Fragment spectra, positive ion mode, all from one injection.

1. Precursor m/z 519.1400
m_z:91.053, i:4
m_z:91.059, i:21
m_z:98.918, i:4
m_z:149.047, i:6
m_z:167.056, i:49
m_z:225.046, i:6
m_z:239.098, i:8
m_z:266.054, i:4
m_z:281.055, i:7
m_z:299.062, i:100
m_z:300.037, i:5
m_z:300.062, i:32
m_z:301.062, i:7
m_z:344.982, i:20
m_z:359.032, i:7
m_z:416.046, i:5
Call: Reads as siloxane background ion. tR 13 s.

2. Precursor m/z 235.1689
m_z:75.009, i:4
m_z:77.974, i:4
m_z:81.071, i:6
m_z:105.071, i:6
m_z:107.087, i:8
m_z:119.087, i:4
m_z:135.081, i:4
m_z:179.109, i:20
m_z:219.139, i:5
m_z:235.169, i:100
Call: The ion is C15H23O2+. A better scan would help confirm this. tR 14 s.

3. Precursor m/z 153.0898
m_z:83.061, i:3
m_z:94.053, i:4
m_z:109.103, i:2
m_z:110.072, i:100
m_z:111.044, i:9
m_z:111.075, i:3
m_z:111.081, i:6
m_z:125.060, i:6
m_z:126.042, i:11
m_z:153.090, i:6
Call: C9H13O2+; most likely C9H12O2 as [M+H]+. No structure assigned. tR 17 s.

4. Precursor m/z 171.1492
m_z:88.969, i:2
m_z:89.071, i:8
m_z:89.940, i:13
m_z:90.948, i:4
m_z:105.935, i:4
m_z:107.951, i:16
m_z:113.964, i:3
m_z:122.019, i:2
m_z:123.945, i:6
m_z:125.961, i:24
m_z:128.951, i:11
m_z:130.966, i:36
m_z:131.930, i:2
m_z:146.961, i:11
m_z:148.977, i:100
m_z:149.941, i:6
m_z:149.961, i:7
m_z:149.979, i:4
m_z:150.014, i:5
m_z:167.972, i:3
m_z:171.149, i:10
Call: Tentative composition C9H19N2O+. A better scan would help confirm this. Much of the strong signal is not assigned to this ion. tR 30 s.

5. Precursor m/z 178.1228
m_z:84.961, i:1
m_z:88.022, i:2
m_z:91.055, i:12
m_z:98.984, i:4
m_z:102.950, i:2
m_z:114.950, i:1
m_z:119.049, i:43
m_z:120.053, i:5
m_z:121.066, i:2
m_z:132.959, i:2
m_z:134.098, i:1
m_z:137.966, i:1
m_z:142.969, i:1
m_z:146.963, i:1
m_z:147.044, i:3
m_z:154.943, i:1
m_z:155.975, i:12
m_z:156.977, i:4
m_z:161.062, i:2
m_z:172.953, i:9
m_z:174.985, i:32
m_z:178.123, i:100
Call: Tentative composition C11H16NO+. tR 31 s.

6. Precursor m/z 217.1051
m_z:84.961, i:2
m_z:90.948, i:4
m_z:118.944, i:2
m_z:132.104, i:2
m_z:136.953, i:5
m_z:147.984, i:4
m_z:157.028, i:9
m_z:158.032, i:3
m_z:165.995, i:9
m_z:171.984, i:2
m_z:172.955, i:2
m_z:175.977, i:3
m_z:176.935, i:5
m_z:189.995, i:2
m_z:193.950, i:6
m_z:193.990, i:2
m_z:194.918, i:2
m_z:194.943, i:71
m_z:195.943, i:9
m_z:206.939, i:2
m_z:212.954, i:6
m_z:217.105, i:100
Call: Reads as inorganic or metal-containing ion. tR 31 s.

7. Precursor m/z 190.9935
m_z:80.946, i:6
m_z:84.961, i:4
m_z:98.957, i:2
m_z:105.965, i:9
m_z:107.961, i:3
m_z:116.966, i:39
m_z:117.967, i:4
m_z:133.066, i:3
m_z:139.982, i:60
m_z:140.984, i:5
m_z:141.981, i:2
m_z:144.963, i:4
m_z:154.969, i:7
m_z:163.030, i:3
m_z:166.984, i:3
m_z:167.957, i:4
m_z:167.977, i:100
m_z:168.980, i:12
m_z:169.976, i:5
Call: Reads as inorganic or metal-containing ion. tR 33 s.

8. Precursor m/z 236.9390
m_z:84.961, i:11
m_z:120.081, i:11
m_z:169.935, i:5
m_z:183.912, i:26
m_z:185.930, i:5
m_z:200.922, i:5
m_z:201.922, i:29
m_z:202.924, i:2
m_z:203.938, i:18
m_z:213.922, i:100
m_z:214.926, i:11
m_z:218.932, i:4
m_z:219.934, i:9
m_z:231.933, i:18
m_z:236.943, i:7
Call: Reads as inorganic or metal-containing ion. tR 33 s.

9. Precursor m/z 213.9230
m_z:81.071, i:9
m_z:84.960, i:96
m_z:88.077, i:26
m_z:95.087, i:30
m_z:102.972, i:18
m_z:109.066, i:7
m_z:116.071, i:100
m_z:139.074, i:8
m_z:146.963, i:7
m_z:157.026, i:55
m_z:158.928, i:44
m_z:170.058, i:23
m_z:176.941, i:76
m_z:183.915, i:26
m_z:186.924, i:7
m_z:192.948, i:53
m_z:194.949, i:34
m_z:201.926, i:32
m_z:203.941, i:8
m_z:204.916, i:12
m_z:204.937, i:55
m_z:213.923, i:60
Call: Reads as inorganic or metal-containing ion. A better scan would help confirm this. tR 34 s.

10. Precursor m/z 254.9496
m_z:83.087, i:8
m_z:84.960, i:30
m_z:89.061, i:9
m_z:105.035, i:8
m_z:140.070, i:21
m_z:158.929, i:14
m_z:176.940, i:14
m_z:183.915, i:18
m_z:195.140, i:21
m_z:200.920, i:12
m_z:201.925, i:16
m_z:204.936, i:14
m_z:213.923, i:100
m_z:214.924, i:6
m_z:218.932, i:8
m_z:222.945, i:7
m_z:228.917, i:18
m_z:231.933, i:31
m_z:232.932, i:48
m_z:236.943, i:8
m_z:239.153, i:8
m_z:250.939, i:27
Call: Reads as inorganic or metal-containing ion. tR 34 s.

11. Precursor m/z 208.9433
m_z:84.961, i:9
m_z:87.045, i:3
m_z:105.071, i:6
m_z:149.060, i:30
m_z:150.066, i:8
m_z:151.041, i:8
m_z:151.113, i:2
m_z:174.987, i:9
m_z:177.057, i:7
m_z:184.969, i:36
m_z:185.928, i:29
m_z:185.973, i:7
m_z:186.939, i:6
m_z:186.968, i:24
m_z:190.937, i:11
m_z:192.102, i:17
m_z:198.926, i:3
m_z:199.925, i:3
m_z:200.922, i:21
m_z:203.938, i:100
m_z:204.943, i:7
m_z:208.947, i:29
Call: Reads as inorganic or metal-containing ion. tR 34 s.

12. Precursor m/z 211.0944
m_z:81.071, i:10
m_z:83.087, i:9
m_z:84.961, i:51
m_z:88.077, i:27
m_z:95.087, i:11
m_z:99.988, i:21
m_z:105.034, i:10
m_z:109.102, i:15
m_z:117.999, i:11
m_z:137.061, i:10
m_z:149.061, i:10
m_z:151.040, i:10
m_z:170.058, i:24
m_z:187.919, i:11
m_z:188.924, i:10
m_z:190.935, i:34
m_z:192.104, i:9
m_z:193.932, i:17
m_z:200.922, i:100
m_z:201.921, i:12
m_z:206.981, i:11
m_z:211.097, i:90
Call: Tentative composition C11H15O4+. Much of the strong signal is not assigned to this ion. tR 34 s.

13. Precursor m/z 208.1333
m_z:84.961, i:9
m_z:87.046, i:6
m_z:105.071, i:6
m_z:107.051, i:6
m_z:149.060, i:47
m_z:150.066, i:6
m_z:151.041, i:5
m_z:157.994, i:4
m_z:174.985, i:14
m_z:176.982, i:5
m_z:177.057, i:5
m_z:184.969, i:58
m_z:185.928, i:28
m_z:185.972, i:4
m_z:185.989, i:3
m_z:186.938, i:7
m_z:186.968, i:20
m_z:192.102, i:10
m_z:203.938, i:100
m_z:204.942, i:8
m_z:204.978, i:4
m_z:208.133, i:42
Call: Tentative composition C12H18NO2+. Much of the strong signal is not assigned to this ion. tR 35 s.

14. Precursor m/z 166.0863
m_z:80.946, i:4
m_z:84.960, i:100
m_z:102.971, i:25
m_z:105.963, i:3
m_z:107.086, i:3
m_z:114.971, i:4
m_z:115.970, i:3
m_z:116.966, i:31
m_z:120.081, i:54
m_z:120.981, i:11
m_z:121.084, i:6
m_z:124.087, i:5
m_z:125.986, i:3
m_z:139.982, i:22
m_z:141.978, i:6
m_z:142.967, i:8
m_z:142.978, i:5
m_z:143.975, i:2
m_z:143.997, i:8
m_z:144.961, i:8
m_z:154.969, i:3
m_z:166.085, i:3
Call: The ion is C9H12NO2+. A better scan would help confirm this. Much of the strong signal is not assigned to this ion. tR 36 s.

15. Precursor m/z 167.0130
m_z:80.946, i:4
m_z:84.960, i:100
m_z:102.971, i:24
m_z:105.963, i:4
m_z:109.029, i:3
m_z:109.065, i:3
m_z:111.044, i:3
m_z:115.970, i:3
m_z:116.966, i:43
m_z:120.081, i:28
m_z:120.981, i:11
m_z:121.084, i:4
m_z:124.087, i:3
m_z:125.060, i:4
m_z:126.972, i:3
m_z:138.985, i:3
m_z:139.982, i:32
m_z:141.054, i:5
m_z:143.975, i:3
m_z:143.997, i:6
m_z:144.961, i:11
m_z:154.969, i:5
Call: Reads as inorganic or metal-containing ion. tR 36 s.

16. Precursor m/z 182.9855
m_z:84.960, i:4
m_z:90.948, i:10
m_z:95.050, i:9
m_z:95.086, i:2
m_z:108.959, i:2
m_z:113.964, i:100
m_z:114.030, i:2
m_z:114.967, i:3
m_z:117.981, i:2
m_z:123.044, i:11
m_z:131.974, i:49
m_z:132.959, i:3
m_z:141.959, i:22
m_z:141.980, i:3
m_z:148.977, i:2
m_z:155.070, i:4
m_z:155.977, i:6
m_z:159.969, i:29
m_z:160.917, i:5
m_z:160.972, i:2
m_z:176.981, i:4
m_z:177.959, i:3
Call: Reads as inorganic or metal-containing ion. tR 38 s.

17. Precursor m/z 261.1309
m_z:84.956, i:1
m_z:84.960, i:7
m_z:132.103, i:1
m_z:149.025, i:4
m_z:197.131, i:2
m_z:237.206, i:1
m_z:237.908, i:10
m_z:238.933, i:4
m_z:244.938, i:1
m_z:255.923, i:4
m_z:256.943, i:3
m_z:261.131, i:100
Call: The ion is C10H22NaO6+. Another ion of the same compound would help confirm this. tR 40 s.

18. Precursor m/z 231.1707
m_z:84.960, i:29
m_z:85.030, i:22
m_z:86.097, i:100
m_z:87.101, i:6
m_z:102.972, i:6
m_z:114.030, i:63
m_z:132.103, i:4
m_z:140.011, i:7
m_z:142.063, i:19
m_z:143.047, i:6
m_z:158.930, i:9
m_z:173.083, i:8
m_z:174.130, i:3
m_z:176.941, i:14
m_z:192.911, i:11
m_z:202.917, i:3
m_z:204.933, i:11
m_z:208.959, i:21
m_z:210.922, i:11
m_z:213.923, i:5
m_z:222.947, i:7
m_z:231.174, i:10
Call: C11H23N2O3+; most likely C11H22N2O3 as [M+H]+. No structure assigned. tR 42 s.

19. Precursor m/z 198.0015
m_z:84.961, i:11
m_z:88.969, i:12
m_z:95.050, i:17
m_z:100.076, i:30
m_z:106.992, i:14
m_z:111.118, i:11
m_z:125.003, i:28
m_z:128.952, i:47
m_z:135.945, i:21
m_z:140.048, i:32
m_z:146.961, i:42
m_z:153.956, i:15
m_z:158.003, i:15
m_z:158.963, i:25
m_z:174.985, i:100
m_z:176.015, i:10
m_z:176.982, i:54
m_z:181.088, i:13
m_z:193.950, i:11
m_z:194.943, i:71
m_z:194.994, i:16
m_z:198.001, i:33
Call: Likely calcium adduct ion: CaC7H10O2S+. tR 45 s.

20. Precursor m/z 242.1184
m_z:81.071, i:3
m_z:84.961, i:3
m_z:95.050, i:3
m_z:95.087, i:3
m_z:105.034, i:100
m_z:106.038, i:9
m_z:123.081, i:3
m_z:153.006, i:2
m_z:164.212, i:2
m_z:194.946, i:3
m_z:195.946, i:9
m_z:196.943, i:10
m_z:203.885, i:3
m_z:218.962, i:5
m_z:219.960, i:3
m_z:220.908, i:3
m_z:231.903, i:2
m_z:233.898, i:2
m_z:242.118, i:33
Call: Formula candidates: C15H16NO2+ (37% of fragment height). Top candidate: [M+H]+ of C15H15NO2. tR 47 s.

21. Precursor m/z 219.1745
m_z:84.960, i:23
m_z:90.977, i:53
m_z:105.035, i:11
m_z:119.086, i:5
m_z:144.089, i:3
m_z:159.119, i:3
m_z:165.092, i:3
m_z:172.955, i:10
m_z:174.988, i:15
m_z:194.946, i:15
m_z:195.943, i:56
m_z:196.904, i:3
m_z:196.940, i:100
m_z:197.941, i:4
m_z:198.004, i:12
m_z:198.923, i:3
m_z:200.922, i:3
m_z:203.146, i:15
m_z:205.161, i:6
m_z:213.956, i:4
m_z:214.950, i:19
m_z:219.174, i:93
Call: Tentative composition C15H23O+. This spectrum alone may not be enough to confirm it. Much of the strong signal is not assigned to this ion. tR 47 s.

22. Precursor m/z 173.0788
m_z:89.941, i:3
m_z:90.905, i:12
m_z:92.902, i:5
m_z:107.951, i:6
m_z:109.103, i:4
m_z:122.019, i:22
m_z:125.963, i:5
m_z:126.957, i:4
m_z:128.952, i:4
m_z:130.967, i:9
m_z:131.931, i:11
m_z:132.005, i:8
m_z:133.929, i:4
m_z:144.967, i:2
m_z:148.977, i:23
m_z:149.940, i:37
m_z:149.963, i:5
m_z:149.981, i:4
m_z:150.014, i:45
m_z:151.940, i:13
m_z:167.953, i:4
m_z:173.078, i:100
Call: Tentative composition C6H14NaO4+. This spectrum alone may not be enough to confirm it. Much of the strong signal is not assigned to this ion. tR 47 s.

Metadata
Study organism: Homo sapiens
Instrument: Q Exactive
Preparation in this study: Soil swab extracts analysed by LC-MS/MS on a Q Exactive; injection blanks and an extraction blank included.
Time: 12 days since placement
Material: soil beneath corpse left hip
Setting: pine forest
Treatment: corpse decomposition
Health: post rupture
Project: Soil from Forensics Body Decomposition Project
